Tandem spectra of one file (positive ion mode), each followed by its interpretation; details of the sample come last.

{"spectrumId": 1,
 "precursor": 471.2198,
 "peaks": [[81.070, 41, "C6H9+"], [95.086, 47, "C7H11+"], [107.086, 146, "C8H11+"], [109.101, 207, "C8H13+"], [119.085, 37, "C9H11+"], [121.101, 40, "C9H13+"], [125.096, 243, "C8H13O+"], [133.101, 36, "C10H13+"], [135.117, 40, "C10H15+"], [145.101, 36, "C11H13+"], [147.116, 41, "C11H15+"], [149.132, 29, "C11H17+"], [159.116, 56, "C12H15+"], [161.132, 59, "C12H17+"], [163.148, 27, "C12H19+"], [171.117, 27, "C13H15+"], [173.132, 43, "C13H17+"], [175.148, 33, "C13H19+"], [185.132, 26, "C14H17+"], [187.147, 47, "C14H19+"], [189.163, 70, "C14H21+"], [191.143, 23, "C13H19O+"], [199.148, 48, "C15H19+"], [201.163, 85, "C15H21+"], [203.143, 22, "C14H19O+"], [203.179, 39, "C15H23+"], [213.163, 31, "C16H21+"], [215.179, 91, "C16H23+"], [217.158, 49, "C15H21O+"], [219.173, 24, "C15H23O+"], [335.095, 31, "C11H20NaO10+"], [417.313, 38], [427.320, 191], [435.325, 118], [453.336, 195], [471.219, 999, "precursor"]]}
Interpretation: Tentatively Linalyl beta-vicianoside, C=CC(C)(CCC=C(C)C)OC1OC(COC2OCC(O)C(O)C2O)C(O)C(O)C1O or a related isomer (C21H36O10, [M+Na]+). This scan alone may not settle the call. RT = 5.2 min.
Possible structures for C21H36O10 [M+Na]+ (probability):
Linalyl beta-vicianoside, C=CC(C)(CCC=C(C)C)OC1OC(COC2OCC(O)C(O)C2O)C(O)C(O)C1O, p=0.29
C=CC(C)(CCC=C(C)C)OC1OC(COC2OC(CO)C(O)C2O)C(O)C(O)C1O, p=0.13
CC(C)=CCCC(C)=CCOC1OC(COC2OC(CO)C(O)C2O)C(O)C(O)C1O, p=0.10
not listed, p=0.48

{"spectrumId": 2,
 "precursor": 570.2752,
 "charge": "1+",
 "peaks": [[81.034, 35], [85.029, 27], [95.086, 23], [109.029, 148, "C6H5O2+"], [109.101, 161, "C8H13+"], [127.039, 320, "C6H7O3+"], [137.096, 206, "C9H13O+"], [155.106, 223, "C9H15O2+"], [165.091, 999, "C10H13O2+"], [183.101, 241, "C10H15O3+"], [189.054, 31], [193.086, 39], [197.117, 39], [201.111, 121, "C10H17O4+"], [217.122, 24], [225.112, 39], [235.060, 50, "C12H11O5+"], [243.123, 56, "C12H19O5+"], [245.117, 26], [273.110, 20], [281.138, 167, "C15H21O5+"], [291.121, 75], [299.147, 22], [309.133, 273, "C16H21O6+"], [327.143, 608], [351.144, 25], [355.137, 28], [369.155, 34], [387.164, 38], [417.152, 25], [435.164, 142], [453.175, 381, "C22H29O10+"], [471.185, 302, "C22H31O11+ (loss of C2H13NO3)"], [489.196, 125, "C22H33O12+ (loss of C2H11NO2)"]]}
Interpretation: Likely formula C24H40O14 ([M+NH4]+, ion C24H44NO14+). RT = 4.8 min

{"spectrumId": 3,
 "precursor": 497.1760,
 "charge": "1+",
 "peaks": [[69.070, 146, "C5H9+"], [127.039, 30], [140.069, 36], [150.055, 360, "C8H8NO2+"], [218.117, 114, "C13H16NO2+"], [246.112, 111, "C14H16NO3+"], [287.101, 56], [289.117, 96], [290.101, 33], [317.112, 339, "C16H17N2O5+"], [329.083, 40], [335.123, 999, "C16H19N2O6+"], [403.098, 154, "C15H19N2O11+ (loss of C7H10)"], [429.078, 45], [443.120, 26], [447.091, 147], [460.149, 24], [465.038, 45], [465.099, 546]]}
Interpretation: Tentative composition C22H29N2O11+. RT = 4.8 min

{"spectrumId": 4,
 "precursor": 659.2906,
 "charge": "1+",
 "peaks": [[51.041, 37], [57.071, 40], [81.034, 48, "C5H5O+"], [81.071, 61, "C6H9+"], [109.029, 123, "C6H5O2+"], [109.101, 217, "C8H13+"], [127.039, 71, "C6H7O3+"], [137.096, 466, "C9H13O+"], [147.080, 57, "C10H11O+"], [155.106, 558, "C9H15O2+"], [165.091, 999, "C10H13O2+"], [168.864, 45], [183.101, 806, "C10H15O3+"], [199.112, 148, "C14H15O+"], [201.112, 955, "C10H17O4+"], [217.122, 155, "C14H17O2+"], [243.098, 53], [261.112, 168, "C15H17O4+"], [309.132, 60, "C16H21O6+"], [327.144, 154, "C16H23O7+"]]}
Interpretation: The ion is C31H47O15+. This scan alone may not settle the call. RT = 4.9 min

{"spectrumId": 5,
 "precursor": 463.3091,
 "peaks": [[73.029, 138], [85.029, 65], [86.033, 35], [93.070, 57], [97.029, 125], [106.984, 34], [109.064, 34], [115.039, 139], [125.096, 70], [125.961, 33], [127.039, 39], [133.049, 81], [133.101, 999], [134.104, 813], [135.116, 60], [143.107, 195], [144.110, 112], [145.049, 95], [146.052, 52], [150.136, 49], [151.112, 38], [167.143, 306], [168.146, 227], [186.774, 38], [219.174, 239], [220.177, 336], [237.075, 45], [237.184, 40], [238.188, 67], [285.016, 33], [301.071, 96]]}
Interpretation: Tentative composition C23H44NO8+. The selected precursor is its M+1 isotope peak. RT = 5.2 min

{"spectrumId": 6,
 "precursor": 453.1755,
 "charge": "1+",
 "peaks": [[81.034, 241, "C5H5O+"], [97.029, 72, "C5H5O2+"], [109.028, 570, "C6H5O2+"], [109.101, 471, "C8H13+"], [111.045, 83, "C6H7O2+"], [119.086, 86, "C9H11+"], [123.044, 75, "C7H7O2+"], [127.039, 525, "C6H7O3+"], [135.117, 68, "C10H15+"], [137.096, 467, "C9H13O+"], [155.107, 118, "C9H15O2+"], [165.091, 999, "C10H13O2+"], [176.973, 61], [216.834, 62], [235.063, 65], [291.127, 81], [309.134, 139, "C16H21O6+"], [327.146, 84], [337.204, 123], [337.241, 180], [337.290, 58], [351.145, 95, "C18H23O7+"], [361.039, 77]]}
Interpretation: Tentative composition C22H29O10+. This scan alone may not settle the call. RT = 4.8 min

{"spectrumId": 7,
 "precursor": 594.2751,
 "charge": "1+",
 "peaks": [[69.034, 32], [71.050, 28], [81.034, 32], [85.029, 48, "C4H5O2+"], [97.029, 49, "C5H5O2+"], [99.044, 223, "C5H7O2+"], [105.070, 142, "C8H9+"], [109.029, 63, "C6H5O2+"], [127.039, 150, "C6H7O3+"], [133.101, 167, "C10H13+"], [151.075, 28], [161.096, 513, "C11H13O+"], [163.111, 280, "C11H15O+"], [179.106, 263, "C11H15O2+"], [189.091, 354, "C12H13O2+"], [207.101, 200, "C12H15O3+"], [221.116, 66, "C13H17O3+"], [225.112, 61, "C12H17O4+"], [243.086, 43, "C11H15O6+"], [269.116, 50], [275.111, 31], [287.128, 77, "C17H19O4+"], [305.137, 106], [315.122, 138, "C18H19O5+"], [323.148, 207, "C17H23O6+"], [333.132, 186], [337.212, 39], [337.250, 49], [351.143, 999], [369.152, 37], [383.169, 62], [459.166, 36], [477.178, 41], [495.186, 41, "C24H31O11+ (loss of C2H13NO3)"], [513.188, 29], [545.224, 35]]}
Interpretation: Likely formula C26H40O14 ([M+NH4]+, ion C26H44NO14+). RT = 5.0 min

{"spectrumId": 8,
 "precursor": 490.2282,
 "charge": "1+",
 "peaks": [[56.980, 30], [57.034, 50, "C3H5O+"], [71.050, 553, "C4H7O+"], [75.873, 32], [85.029, 999, "C4H5O2+"], [92.039, 31], [105.965, 34], [127.039, 36], [129.055, 757, "C6H9O3+"], [133.991, 41], [145.050, 47, "C6H9O4+"], [147.065, 257, "C6H11O4+"], [164.092, 68, "C6H14NO4+"], [165.091, 96, "C10H13O2+"], [217.936, 35]]}
Interpretation: Tentatively Eugenol rutinoside, C=CCc1ccc(OC2OC(COC3OC(C)C(O)C(O)C3O)C(O)C(O)C2O)c(OC)c1 or a related isomer (C22H32O11, [M+NH4]+). RT = 4.8 min.
Possible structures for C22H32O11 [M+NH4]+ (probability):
Eugenol rutinoside, C=CCc1ccc(OC2OC(COC3OC(C)C(O)C(O)C3O)C(O)C(O)C2O)c(OC)c1, p=0.35
not listed, p=0.65

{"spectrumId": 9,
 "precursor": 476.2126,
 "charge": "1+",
 "peaks": [[57.034, 125, "C3H5O+"], [61.029, 46, "C2H5O2+"], [69.034, 87, "C4H5O+"], [71.050, 457, "C4H7O+"], [73.029, 370, "C3H5O2+"], [76.096, 36], [85.029, 999, "C4H5O2+"], [97.029, 394, "C5H5O2+"], [109.065, 43, "C7H9O+"], [115.039, 423, "C5H7O3+"], [127.039, 176, "C6H7O3+"], [129.054, 602, "C6H9O3+"], [133.050, 131, "C5H9O4+"], [133.059, 34], [137.148, 37], [145.049, 193, "C6H9O4+"], [147.065, 219, "C6H11O4+"], [147.080, 159, "C10H11O+"], [147.117, 43, "C11H15+"], [148.025, 37], [151.075, 73, "C9H11O2+"], [151.112, 49, "C10H15O+"], [153.115, 34], [162.076, 60, "C6H12NO4+"], [164.092, 65, "C6H14NO4+"], [165.091, 606, "C10H13O2+"], [175.075, 72, "C11H11O2+"], [180.086, 41, "C6H14NO5+"], [181.049, 39], [214.986, 40], [337.198, 88], [337.234, 65], [337.286, 59], [424.955, 43]]}
Interpretation: Likely formula C21H30O11 ([M+NH4]+, ion C21H34NO11+). This scan alone may not settle the call. RT = 5.2 min

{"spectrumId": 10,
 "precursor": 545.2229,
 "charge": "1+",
 "peaks": [[52.988, 25], [69.034, 72, "C4H5O+"], [69.935, 28], [71.050, 49, "C4H7O+"], [81.034, 103, "C5H5O+"], [85.029, 92, "C4H5O2+"], [97.029, 92, "C5H5O2+"], [99.044, 314, "C5H7O2+"], [105.070, 359, "C8H9+"], [109.029, 154, "C6H5O2+"], [111.044, 35], [119.086, 46, "C9H11+"], [127.039, 259, "C6H7O3+"], [133.065, 71, "C9H9O+"], [133.101, 341, "C10H13+"], [145.100, 34], [151.075, 67, "C9H11O2+"], [161.096, 999, "C11H13O+"], [163.112, 319, "C11H15O+"], [171.080, 42, "C12H11O+"], [179.106, 338, "C11H15O2+"], [189.091, 434, "C12H13O2+"], [193.121, 46], [201.092, 33], [207.101, 307, "C12H15O3+"], [221.117, 81, "C13H17O3+"], [225.112, 63, "C12H17O4+"], [231.102, 45, "C14H15O3+"], [269.117, 65, "C17H17O3+"], [287.127, 55, "C17H19O4+"], [305.138, 161, "C17H21O5+"], [315.120, 69], [323.148, 277, "C17H23O6+"], [333.134, 171], [351.144, 714, "C18H23O7+"], [495.189, 64]]}
Interpretation: Likely formula C25H36O13 ([M+H]+, ion C25H37O13+). This scan alone may not settle the call. RT = 5.0 min.
Possible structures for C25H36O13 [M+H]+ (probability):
COc1cc(C(=O)OC2OC(COC3OC(C)C(O)C(O)C3O)C(O)C(O)C2O)cc(CC=C(C)C)c1O (in silico), p=0.15
not listed, p=0.85

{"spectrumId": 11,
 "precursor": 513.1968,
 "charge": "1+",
 "peaks": [[69.034, 51, "C4H5O+"], [79.055, 27], [81.034, 94, "C5H5O+"], [81.070, 46, "C6H9+"], [85.029, 72, "C4H5O2+"], [93.070, 27], [97.029, 34], [99.044, 42, "C5H7O2+"], [105.070, 76, "C8H9+"], [107.049, 67, "C7H7O+"], [107.086, 47, "C8H11+"], [109.029, 154, "C6H5O2+"], [119.086, 40], [123.044, 33], [125.060, 80, "C7H9O2+"], [127.039, 184, "C6H7O3+"], [133.065, 43, "C9H9O+"], [133.101, 227, "C10H13+"], [143.085, 58, "C11H11+"], [145.101, 37], [151.075, 28], [151.111, 48, "C10H15O+"], [161.096, 999, "C11H13O+"], [163.113, 27], [179.106, 68, "C11H15O2+"], [189.090, 115, "C12H13O2+"], [207.101, 431, "C12H15O3+"], [225.111, 30], [246.969, 26], [249.111, 33], [252.099, 40], [333.132, 118, "C18H21O6+"], [351.144, 379, "C18H23O7+"], [378.144, 25], [495.186, 85, "C24H31O11+ (loss of H2O)"], [513.197, 75, "precursor"]]}
Interpretation: Tentative composition C24H33O12+. RT = 5.0 min

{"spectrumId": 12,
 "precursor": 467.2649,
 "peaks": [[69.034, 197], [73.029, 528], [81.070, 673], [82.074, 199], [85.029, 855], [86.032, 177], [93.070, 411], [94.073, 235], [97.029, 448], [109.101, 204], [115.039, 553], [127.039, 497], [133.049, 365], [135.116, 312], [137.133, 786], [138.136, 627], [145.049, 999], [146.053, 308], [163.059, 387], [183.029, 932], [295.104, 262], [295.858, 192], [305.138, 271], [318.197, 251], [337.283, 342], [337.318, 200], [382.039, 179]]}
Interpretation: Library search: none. Formula: undetermined. Small ions: 137.133 C10H17+, 135.116 C10H15+, 133.049 C5H9O4+, 127.039 C6H7O3+, 115.039 C5H7O3+, 109.101 C8H13+, 97.029 C5H5O2+, 93.070 C7H9+, 85.029 C4H5O2+. RT = 5.2 min

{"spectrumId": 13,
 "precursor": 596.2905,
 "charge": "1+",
 "peaks": [[80.115, 56], [81.034, 60, "C5H5O+"], [102.050, 55], [107.085, 78, "C8H11+"], [109.029, 179, "C6H5O2+"], [121.101, 62, "C9H13+"], [127.039, 352, "C6H7O3+"], [135.117, 122, "C10H15+"], [145.101, 107, "C11H13+"], [163.111, 718, "C11H15O+"], [165.127, 116, "C11H17O+"], [181.122, 657, "C11H17O2+"], [191.106, 766, "C12H15O2+"], [209.117, 290, "C12H17O3+"], [227.127, 396, "C12H19O4+"], [235.061, 58, "C12H11O5+"], [251.126, 96], [271.133, 72, "C17H19O3+"], [299.128, 73, "C18H19O4+"], [317.138, 139, "C18H21O5+"], [335.148, 352], [353.159, 999], [357.299, 61], [380.258, 57, "C25H34NO2+"], [461.178, 143], [479.188, 360], [497.201, 352, "C24H33O11+ (loss of C2H13NO3)"], [515.212, 144, "C24H35O12+ (loss of C2H11NO2)"]]}
Interpretation: Tentative composition C26H46NO14+. RT = 5.1 min

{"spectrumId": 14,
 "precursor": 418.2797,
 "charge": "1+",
 "peaks": [[95.086, 53, "C7H11+"], [109.101, 212, "C8H13+"], [119.086, 186, "C9H11+"], [135.117, 396, "C10H15+"], [175.148, 229, "C13H19+"], [193.158, 547, "C13H21O+"], [211.169, 999, "C13H23O2+"], [337.212, 64], [337.249, 99], [337.305, 66], [337.391, 46], [382.791, 35], [400.360, 39], [413.422, 37]]}
Interpretation: Likely formula C21H36O7 ([M+NH4]+, ion C21H40NO7+). RT = 4.8 min

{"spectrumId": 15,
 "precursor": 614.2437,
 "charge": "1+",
 "peaks": [[73.029, 193, "C3H5O2+"], [105.070, 71, "C8H9+"], [115.039, 84, "C5H7O3+"], [133.101, 947, "C10H13+"], [153.018, 999, "C7H5O4+"], [171.029, 107, "C7H7O5+"], [205.932, 52], [285.110, 46], [297.058, 56], [315.071, 838, "C13H15O9+"], [447.111, 62], [515.515, 48], [578.066, 50]]}
Interpretation: Likely formula C28H36O14 ([M+NH4]+, ion C28H40NO14+). RT = 5.2 min

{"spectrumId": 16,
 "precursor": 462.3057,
 "peaks": [[73.029, 79, "C3H5O2+"], [85.029, 54, "C4H5O2+"], [97.029, 63, "C5H5O2+"], [105.070, 22], [115.039, 92, "C5H7O3+"], [125.096, 37], [127.039, 31], [133.049, 43, "C5H9O4+"], [133.101, 999, "C10H13+"], [143.106, 111, "C8H15O2+"], [145.049, 50, "C6H9O4+"], [147.117, 28], [149.132, 38], [150.076, 28], [151.111, 30], [167.143, 252, "C11H19O+"], [175.111, 21], [201.163, 33], [219.174, 214, "C15H23O+"], [237.184, 66, "C15H25O2+"], [247.132, 27]]}
Interpretation: Tentative composition C23H44NO8+. RT = 5.1 min

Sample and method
Sample origin: Cunonia capensis
MS platform: Orbitrap Fusion
Study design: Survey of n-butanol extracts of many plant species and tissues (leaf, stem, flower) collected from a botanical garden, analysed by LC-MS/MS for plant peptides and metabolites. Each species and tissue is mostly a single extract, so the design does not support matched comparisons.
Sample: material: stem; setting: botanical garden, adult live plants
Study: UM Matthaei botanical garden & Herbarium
